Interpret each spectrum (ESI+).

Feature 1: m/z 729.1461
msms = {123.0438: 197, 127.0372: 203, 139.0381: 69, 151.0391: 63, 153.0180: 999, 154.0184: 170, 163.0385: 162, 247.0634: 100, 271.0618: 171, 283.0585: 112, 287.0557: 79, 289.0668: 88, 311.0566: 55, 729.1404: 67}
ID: Ion C37H29O16+, likely [M+H]+ of C37H28O16; structure open. Confidence 0.78. Eluted at 6.9 min.
Annotated peaks: 729.1404 C37H29O16+ precursor; 287.0557 C15H11O6+; 163.0385 C9H7O3+; 153.0180 C7H5O4+; 151.0391 C8H7O3+; 139.0381 C7H7O3+; 123.0438 C7H7O2+

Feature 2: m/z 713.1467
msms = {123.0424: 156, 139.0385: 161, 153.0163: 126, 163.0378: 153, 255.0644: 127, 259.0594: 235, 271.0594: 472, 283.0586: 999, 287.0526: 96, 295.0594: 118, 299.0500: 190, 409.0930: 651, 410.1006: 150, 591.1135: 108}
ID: Ion C37H29O15+, likely [M+H]+ of C37H28O15; structure open. Confidence 0.86. Eluted at 6.7 min.
Annotated peaks: 591.1135 C30H23O13+; 410.1006 C22H18O8+•; 409.0930 C22H17O8+; 295.0594 C17H11O5+; 271.0594 C15H11O5+; 259.0594 C14H11O5+; 255.0644 C15H11O4+; 139.0385 C7H7O3+

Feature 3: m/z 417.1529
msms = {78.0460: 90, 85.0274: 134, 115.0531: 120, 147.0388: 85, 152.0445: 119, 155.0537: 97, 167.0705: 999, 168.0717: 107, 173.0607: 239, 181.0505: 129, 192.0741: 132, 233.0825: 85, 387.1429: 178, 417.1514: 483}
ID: Ion C22H25O8+, likely [M+H]+ of C22H24O8; structure open. A better scan would help confirm this. Confidence 0.73. Eluted at 6.7 min.
Annotated peaks: 417.1514 C22H25O8+ precursor; 387.1429 C21H23O7+; 167.0705 C9H11O3+; 85.0274 C4H5O2+

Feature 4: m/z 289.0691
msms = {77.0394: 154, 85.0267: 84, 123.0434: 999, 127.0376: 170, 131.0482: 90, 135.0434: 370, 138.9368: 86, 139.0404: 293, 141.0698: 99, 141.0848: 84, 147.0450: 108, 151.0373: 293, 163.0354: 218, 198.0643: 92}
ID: Ion C15H13O6+, likely [M+H]+ of C15H12O6; structure open. A better scan would help confirm this. Confidence 0.79. Eluted at 6.8 min.
Annotated peaks: 141.0698 C11H9+; 135.0434 C8H7O2+; 131.0482 C9H7O+; 123.0434 C7H7O2+; 77.0394 C6H5+
Possible structures for C15H12O6 [M+H]+ (probability): 0.19 O=C1c2ccc(O)cc2OCC1c1cc(O)c(O)c(O)c1; 0.05 O=C1c2cc(O)cc(O)c2OCC1c1ccc(O)c(O)c1; 0.03 O=C1c2ccc(O)cc2OCC1c1cc(O)c(O)cc1O; 0.73 something else

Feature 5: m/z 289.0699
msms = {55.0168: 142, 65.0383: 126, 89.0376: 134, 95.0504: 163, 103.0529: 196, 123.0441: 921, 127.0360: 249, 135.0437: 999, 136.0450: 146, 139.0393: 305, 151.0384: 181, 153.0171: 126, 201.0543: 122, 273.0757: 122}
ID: Ion C15H13O6+, likely [M+H]+ of C15H12O6; structure open. A better scan would help confirm this. Confidence 0.76. Eluted at 6.6 min.
Annotated peaks: 201.0543 C12H9O3+; 153.0171 C7H5O4+; 151.0384 C8H7O3+; 139.0393 C7H7O3+; 135.0437 C8H7O2+; 123.0441 C7H7O2+; 89.0376 C7H5+; 65.0383 C5H5+
Possible structures for C15H12O6 [M+H]+ (probability): 0.07 O=C1c2ccc(O)cc2OCC1c1cc(O)c(O)c(O)c1; 0.05 O=C1Oc2cc(O)cc(O)c2CC1c1ccc(O)cc1O; 0.05 O=C1c2cc(O)cc(O)c2OCC1c1ccc(O)c(O)c1; 0.83 something else

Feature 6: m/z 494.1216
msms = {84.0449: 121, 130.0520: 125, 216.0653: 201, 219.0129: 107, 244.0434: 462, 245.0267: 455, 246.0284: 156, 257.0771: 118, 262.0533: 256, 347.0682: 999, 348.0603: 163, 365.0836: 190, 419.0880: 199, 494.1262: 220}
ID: Ion C21H24N3O9S+, likely [M+H]+ of C21H23N3O9S; structure open. Likely class: Carboxylic acids and derivatives. Confidence 0.77. Eluted at 6.9 min.
Annotated peaks: 494.1262 C21H24N3O9S+ precursor; 348.0603 C18H10N3O5+; 347.0682 C16H15N2O5S+; 262.0533 C13H12NO3S+; 257.0771 C10H13N2O6+; 245.0267 C13H9O3S+; 244.0434 C13H10NO2S+; 219.0129 C7H7O8+; 130.0520 C8H6N2+•; 84.0449 C4H6NO+
Possible structures for C21H23N3O9S [M+H]+ (probability): 0.50 CC1=C(SCC(NC(=O)CCC(N)C(=O)O)C(=O)NCC(=O)O)C(=O)c2c(O)cccc2C1=O; 0.50 something else

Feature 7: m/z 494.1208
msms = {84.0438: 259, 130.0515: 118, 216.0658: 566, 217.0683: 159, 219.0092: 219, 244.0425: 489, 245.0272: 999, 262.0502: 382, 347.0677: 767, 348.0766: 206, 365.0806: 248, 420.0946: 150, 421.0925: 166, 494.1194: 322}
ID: Ion C21H24N3O9S+, likely [M+H]+ of C21H23N3O9S; structure open. Confidence 0.77. Eluted at 6.9 min.
Annotated peaks: 494.1194 C21H24N3O9S+ precursor; 421.0925 C18H19N3O7S+•; 365.0806 C16H17N2O6S+; 348.0766 C16H16N2O5S+•; 347.0677 C13H17NO8S+•; 245.0272 C13H9O3S+; 244.0425 C13H10NO2S+; 219.0092 C9H5N3O2S+•; 216.0658 C12H10NO3+; 130.0515 C8H6N2+•; 84.0438 C4H6NO+
Possible structures for C21H23N3O9S [M+H]+ (probability): 0.50 CC1=C(SCC(NC(=O)CCC(N)C(=O)O)C(=O)NCC(=O)O)C(=O)c2c(O)cccc2C1=O; 0.50 something else

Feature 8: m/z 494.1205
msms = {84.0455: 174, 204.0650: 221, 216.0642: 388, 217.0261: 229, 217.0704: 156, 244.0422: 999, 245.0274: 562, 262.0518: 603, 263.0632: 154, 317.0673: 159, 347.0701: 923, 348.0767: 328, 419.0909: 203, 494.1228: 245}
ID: Ion C21H24N3O9S+, likely [M+H]+ of C21H23N3O9S; structure open. Likely class: Carboxylic acids and derivatives. Confidence 0.75. Eluted at 6.7 min.
Annotated peaks: 494.1228 C21H24N3O9S+ precursor; 419.0909 C19H19N2O7S+; 348.0767 C16H16N2O5S+•; 347.0701 C16H15N2O5S+; 263.0632 C16H11N2S+; 244.0422 C13H10NO2S+; 216.0642 C4H14N3O5S+; 204.0650 C11H10NO3+
Possible structures for C21H23N3O9S [M+H]+ (probability): 0.50 CC1=C(SCC(NC(=O)CCC(N)C(=O)O)C(=O)NCC(=O)O)C(=O)c2c(O)cccc2C1=O; 0.50 something else

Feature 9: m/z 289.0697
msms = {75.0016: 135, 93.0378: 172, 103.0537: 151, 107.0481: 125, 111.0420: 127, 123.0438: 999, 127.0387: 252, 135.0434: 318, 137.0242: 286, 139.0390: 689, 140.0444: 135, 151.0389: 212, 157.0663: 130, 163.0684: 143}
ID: Ion C15H13O6+, likely [M+H]+ of C15H12O6; structure open. Confidence 0.82. Eluted at 6.7 min.
Annotated peaks: 151.0389 C8H7O3+; 139.0390 C7H7O3+; 135.0434 C8H7O2+; 127.0387 C6H7O3+; 123.0438 C7H7O2+; 107.0481 C7H7O+; 103.0537 C8H7+
Possible structures for C15H12O6 [M+H]+ (probability): 0.08 O=C1c2ccc(O)cc2OCC1c1cc(O)c(O)c(O)c1; 0.06 O=C1Oc2cc(O)cc(O)c2CC1c1ccc(O)cc1O; 0.06 O=C1c2cc(O)cc(O)c2OCC1c1ccc(O)c(O)c1; 0.80 something else

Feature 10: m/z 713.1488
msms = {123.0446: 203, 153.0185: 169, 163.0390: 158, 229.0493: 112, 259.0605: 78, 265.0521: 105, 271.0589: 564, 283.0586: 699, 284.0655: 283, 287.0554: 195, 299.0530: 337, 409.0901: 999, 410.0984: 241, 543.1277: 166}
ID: Ion C37H29O15+, likely [M+H]+ of C37H28O15; structure open. Confidence 0.86. Eluted at 6.7 min.
Annotated peaks: 543.1277 C30H23O10+; 410.0984 C22H18O8+•; 409.0901 C22H17O8+; 287.0554 C15H11O6+; 271.0589 C15H11O5+; 259.0605 C14H11O5+; 229.0493 C13H9O4+; 163.0390 C9H7O3+; 153.0185 C7H5O4+; 123.0446 C7H7O2+

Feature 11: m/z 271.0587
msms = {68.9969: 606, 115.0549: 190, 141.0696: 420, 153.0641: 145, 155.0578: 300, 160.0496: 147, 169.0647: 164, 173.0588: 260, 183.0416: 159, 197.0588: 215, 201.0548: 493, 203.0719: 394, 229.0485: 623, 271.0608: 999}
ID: Composition C15H11O5+; not identified further. Eluted at 6.8 min.

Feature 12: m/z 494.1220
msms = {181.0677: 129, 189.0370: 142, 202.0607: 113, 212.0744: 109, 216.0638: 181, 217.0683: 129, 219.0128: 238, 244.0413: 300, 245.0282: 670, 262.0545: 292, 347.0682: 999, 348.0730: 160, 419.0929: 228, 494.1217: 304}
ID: Ion C21H24N3O9S+, likely [M+H]+ of C21H23N3O9S; structure open. A better scan would help confirm this. Confidence 0.76. Eluted at 6.7 min.
Annotated peaks: 494.1217 C21H24N3O9S+ precursor; 347.0682 C16H15N2O5S+; 262.0545 C9H12NO8+; 245.0282 C9H9O8+; 244.0413 C4H10N3O9+; 219.0128 C7H7O8+; 217.0683 C13H13OS+; 216.0638 C4H14N3O5S+; 212.0744 C10H14NO2S+; 202.0607 C10H8N3O2+; 189.0370 C11H9OS+; 181.0677 C10H13OS+
Possible structures for C21H23N3O9S [M+H]+ (probability): 0.36 CC1=C(SCC(NC(=O)CCC(N)C(=O)O)C(=O)NCC(=O)O)C(=O)c2c(O)cccc2C1=O; 0.64 something else

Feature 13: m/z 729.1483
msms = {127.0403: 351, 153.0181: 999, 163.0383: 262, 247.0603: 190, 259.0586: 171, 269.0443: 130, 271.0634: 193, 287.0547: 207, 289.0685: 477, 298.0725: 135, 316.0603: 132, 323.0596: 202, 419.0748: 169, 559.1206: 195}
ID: Tentative composition C34H33O16S+. A better scan would help confirm this. Confidence 0.71. Eluted at 6.8 min.
Annotated peaks: 559.1206 C30H23O11+; 419.0748 C23H15O8+; 323.0596 C11H15O11+; 316.0603 C13H16O7S+•; 289.0685 C19H13OS+; 287.0547 C15H11O6+; 271.0634 C12H15O5S+; 269.0443 C15H9O5+; 247.0603 C13H11O5+; 163.0383 C9H7O3+; 153.0181 C7H5O4+

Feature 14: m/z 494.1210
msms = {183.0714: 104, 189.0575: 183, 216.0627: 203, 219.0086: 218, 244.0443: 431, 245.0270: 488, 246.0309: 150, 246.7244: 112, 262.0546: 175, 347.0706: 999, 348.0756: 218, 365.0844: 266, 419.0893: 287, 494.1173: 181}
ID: Ion C21H24N3O9S+, likely [M+H]+ of C21H23N3O9S; structure open. Likely class: Carboxylic acids and derivatives. Confidence 0.77. Eluted at 6.9 min.
Annotated peaks: 494.1173 C21H24N3O9S+ precursor; 419.0893 C19H19N2O7S+; 365.0844 C15H15N3O8+•; 347.0706 C16H15N2O5S+; 262.0546 C9H12NO8+; 245.0270 C13H9O3S+; 244.0443 C9H10NO7+; 219.0086 C9H5N3O2S+•; 216.0627 C9H12O6+•; 189.0575 C8H13O3S+; 183.0714 C9H13NOS+•
Possible structures for C21H23N3O9S [M+H]+ (probability): 0.50 CC1=C(SCC(NC(=O)CCC(N)C(=O)O)C(=O)NCC(=O)O)C(=O)c2c(O)cccc2C1=O; 0.50 something else

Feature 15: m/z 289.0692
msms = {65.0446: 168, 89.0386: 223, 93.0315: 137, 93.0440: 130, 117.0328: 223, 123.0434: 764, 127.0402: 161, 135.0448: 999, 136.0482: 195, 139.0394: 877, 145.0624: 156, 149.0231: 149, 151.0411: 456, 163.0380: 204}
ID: Ion C15H13O6+, likely [M+H]+ of C15H12O6; structure open. A better scan would help confirm this. Confidence 0.76. Eluted at 6.9 min.
Annotated peaks: 163.0380 C9H7O3+; 149.0231 C8H5O3+; 139.0394 C7H7O3+; 135.0448 C8H7O2+; 123.0434 C7H7O2+; 117.0328 C8H5O+; 89.0386 C7H5+
Possible structures for C15H12O6 [M+H]+ (probability): 0.05 O=C1c2ccc(O)cc2OCC1c1cc(O)c(O)c(O)c1; 0.04 O=C1c2cc(O)cc(O)c2OCC1c1ccc(O)c(O)c1; 0.03 Dothideoisoflavanone, O=C1c2c(O)cc(O)cc2OCC1(O)c1ccc(O)cc1; 0.88 something else

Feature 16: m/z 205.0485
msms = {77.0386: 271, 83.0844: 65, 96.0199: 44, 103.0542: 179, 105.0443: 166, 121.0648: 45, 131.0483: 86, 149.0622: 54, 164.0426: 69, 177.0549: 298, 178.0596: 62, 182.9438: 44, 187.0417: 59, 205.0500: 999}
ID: Ion C11H9O4+, likely [M+H]+ of C11H8O4; structure open. Confidence 0.74. Eluted at 6.9 min.
Annotated peaks: 205.0500 C11H9O4+ precursor; 177.0549 C10H9O3+; 131.0483 C9H7O+; 121.0648 C8H9O+; 103.0542 C8H7+; 96.0199 C5H4O2+•; 77.0386 C6H5+

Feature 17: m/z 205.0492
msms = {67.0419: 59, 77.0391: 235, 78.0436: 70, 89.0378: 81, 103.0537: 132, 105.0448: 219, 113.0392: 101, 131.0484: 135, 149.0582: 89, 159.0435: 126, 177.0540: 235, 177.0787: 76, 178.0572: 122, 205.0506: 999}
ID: Composition C11H9O4+; not identified further. Eluted at 6.9 min.

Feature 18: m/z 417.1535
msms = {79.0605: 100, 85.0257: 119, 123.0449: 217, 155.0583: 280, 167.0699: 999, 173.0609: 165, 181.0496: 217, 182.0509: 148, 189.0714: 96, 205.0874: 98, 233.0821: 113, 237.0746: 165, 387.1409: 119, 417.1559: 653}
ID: Ion C22H25O8+, likely [M+H]+ of C22H24O8; structure open. A better scan would help confirm this. Confidence 0.73. Eluted at 6.7 min.
Annotated peaks: 417.1559 C22H25O8+ precursor; 237.0746 C12H13O5+; 181.0496 C9H9O4+; 167.0699 C9H11O3+; 123.0449 C7H7O2+

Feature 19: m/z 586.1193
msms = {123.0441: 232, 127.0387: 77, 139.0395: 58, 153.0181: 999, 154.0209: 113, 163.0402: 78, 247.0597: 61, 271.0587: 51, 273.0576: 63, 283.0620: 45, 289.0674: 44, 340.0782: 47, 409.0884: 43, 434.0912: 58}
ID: Tentative composition C24H28NO14S+. A better scan would help confirm this. Confidence 0.72. Eluted at 6.6 min.
Annotated peaks: 340.0782 C22H14NOS+; 289.0674 C19H13OS+; 273.0576 C15H13O3S+; 271.0587 C15H11O5+; 247.0597 C13H11O5+; 153.0181 C7H5O4+; 139.0395 C7H7O3+; 127.0387 C6H7O3+; 123.0441 C7H7O2+

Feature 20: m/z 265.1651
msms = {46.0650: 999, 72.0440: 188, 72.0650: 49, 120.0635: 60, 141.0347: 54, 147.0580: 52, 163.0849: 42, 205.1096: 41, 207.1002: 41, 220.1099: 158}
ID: Tentatively 3,3'-(4-Methylbenzene-1,3-diyl)bis(1,1-dimethylurea), Cc1ccc(NC(=O)N(C)C)cc1NC(=O)N(C)C (C13H20N4O2, [M+H]+). Confidence 0.59. Eluted at 6.7 min.
Annotated peaks: 72.0440 C3H6NO+; 46.0650 C2H8N+
Possible structures for C13H20N4O2 [M+H]+ (probability): 0.59 3,3'-(4-Methylbenzene-1,3-diyl)bis(1,1-dimethylurea), Cc1ccc(NC(=O)N(C)C)cc1NC(=O)N(C)C; 0.19 Cc1c(NC(=O)N(C)C)cccc1NC(=O)N(C)C; 0.22 something else

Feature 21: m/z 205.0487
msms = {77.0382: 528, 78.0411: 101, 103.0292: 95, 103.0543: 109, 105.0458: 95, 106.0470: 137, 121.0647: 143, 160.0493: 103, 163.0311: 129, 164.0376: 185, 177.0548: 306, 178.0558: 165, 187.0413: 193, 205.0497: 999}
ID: Composition C11H9O4+; not identified further. A better scan would help confirm this. Confidence 0.97. Eluted at 6.9 min.
Annotated peaks: 205.0497 C11H9O4+ precursor; 177.0548 C10H9O3+; 121.0647 C8H9O+; 103.0543 C8H7+; 77.0382 C6H5+

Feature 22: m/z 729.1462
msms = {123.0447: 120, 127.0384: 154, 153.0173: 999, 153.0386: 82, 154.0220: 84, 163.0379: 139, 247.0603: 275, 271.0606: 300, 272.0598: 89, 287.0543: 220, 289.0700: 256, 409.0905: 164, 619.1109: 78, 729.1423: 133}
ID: Ion C37H29O16+, likely [M+H]+ of C37H28O16; structure open. Confidence 0.78. Eluted at 6.9 min.
Annotated peaks: 729.1423 C37H29O16+ precursor; 409.0905 C22H17O8+; 289.0700 C15H13O6+; 287.0543 C15H11O6+; 271.0606 C15H11O5+; 247.0603 C13H11O5+; 163.0379 C9H7O3+; 153.0386 C4H9O6+; 153.0173 C7H5O4+; 127.0384 C6H7O3+; 123.0447 C7H7O2+

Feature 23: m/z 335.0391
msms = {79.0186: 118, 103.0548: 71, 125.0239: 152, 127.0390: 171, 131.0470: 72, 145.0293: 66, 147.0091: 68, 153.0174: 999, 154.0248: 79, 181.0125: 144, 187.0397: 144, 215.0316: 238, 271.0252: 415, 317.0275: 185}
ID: Tentative composition C15H11O9+. A better scan would help confirm this. Confidence 0.87. Eluted at 6.7 min.
Annotated peaks: 317.0275 C15H9O8+; 187.0397 C11H7O3+; 181.0125 C8H5O5+; 153.0174 C7H5O4+; 145.0293 C9H5O2+; 125.0239 C6H5O3+; 103.0548 C8H7+; 79.0186 C5H3O+

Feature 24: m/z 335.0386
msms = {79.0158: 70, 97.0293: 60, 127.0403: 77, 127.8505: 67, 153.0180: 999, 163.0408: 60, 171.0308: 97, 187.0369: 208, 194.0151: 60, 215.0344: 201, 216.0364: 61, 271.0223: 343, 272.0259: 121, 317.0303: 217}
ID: Composition C15H11O9+; not identified further. A better scan would help confirm this. Confidence 0.91. Eluted at 6.7 min.
Annotated peaks: 317.0303 C15H9O8+; 215.0344 C12H7O4+; 153.0180 C7H5O4+

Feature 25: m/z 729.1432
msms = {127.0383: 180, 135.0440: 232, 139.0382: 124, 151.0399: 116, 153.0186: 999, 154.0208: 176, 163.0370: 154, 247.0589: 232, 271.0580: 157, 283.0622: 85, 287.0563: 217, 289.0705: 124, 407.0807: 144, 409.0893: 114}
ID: Ion C37H29O16+, likely [M+H]+ of C37H28O16; structure open. Confidence 0.78. Eluted at 6.8 min.
Annotated peaks: 289.0705 C15H13O6+; 247.0589 C13H11O5+; 153.0186 C7H5O4+; 139.0382 C7H7O3+; 135.0440 C8H7O2+; 127.0383 C6H7O3+

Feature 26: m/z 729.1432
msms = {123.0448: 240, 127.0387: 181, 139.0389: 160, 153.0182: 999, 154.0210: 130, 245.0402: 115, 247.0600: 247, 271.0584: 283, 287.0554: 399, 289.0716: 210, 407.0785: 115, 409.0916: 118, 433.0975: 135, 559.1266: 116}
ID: Ion C37H29O16+, likely [M+H]+ of C37H28O16; structure open. Confidence 0.78. Eluted at 6.6 min.
Annotated peaks: 409.0916 C22H17O8+; 289.0716 C15H13O6+; 287.0554 C15H11O6+; 247.0600 C13H11O5+; 153.0182 C7H5O4+; 139.0389 C7H7O3+; 127.0387 C6H7O3+; 123.0448 C7H7O2+

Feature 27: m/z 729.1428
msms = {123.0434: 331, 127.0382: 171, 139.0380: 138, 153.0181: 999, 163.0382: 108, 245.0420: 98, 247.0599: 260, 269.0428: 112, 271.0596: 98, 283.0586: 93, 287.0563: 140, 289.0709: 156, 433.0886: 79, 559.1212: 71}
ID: Ion C37H29O16+, likely [M+H]+ of C37H28O16; structure open. Confidence 0.78. Eluted at 6.9 min.
Annotated peaks: 559.1212 C30H23O11+; 289.0709 C15H13O6+; 283.0586 C16H11O5+; 271.0596 C15H11O5+; 247.0599 C13H11O5+; 163.0382 C9H7O3+; 153.0181 C7H5O4+; 139.0380 C7H7O3+; 127.0382 C6H7O3+; 123.0434 C7H7O2+

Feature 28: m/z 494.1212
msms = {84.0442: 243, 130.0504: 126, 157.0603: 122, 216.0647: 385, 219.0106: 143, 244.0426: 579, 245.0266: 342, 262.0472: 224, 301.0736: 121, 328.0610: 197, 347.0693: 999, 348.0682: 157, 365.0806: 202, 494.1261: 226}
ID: Ion C21H24N3O9S+, likely [M+H]+ of C21H23N3O9S; structure open. Confidence 0.75. Eluted at 6.7 min.
Annotated peaks: 494.1261 C21H24N3O9S+ precursor; 365.0806 C16H17N2O6S+; 348.0682 C20H14NO3S+; 347.0693 C16H15N2O5S+; 301.0736 C13H17O6S+; 245.0266 C13H9O3S+; 244.0426 C13H10NO2S+; 219.0106 C11H7O3S+; 157.0603 C6H9N2O3+; 130.0504 C5H8NO3+; 84.0442 C4H6NO+
Possible structures for C21H23N3O9S [M+H]+ (probability): 0.50 CC1=C(SCC(NC(=O)CCC(N)C(=O)O)C(=O)NCC(=O)O)C(=O)c2c(O)cccc2C1=O; 0.50 something else

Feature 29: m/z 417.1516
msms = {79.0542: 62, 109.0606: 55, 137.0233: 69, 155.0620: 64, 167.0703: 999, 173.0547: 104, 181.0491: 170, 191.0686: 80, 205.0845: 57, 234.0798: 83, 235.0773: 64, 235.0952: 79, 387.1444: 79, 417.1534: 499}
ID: Ion C22H25O8+, likely [M+H]+ of C22H24O8; structure open. A better scan would help confirm this. Confidence 0.73. Eluted at 6.7 min.
Annotated peaks: 417.1534 C22H25O8+ precursor; 387.1444 C21H23O7+; 235.0952 C13H15O4+; 181.0491 C9H9O4+; 167.0703 C9H11O3+; 137.0233 C7H5O3+; 79.0542 C6H7+

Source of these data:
Mass spectrometer: Bruker Daltonics maXis series
Sample: run type: pooled QC; method: concentrated injection, positive mode
Title: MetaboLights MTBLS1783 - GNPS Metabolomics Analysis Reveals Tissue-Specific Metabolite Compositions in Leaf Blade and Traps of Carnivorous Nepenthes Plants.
Keywords: GNPS Metabolomics MetaboLights
MassIVE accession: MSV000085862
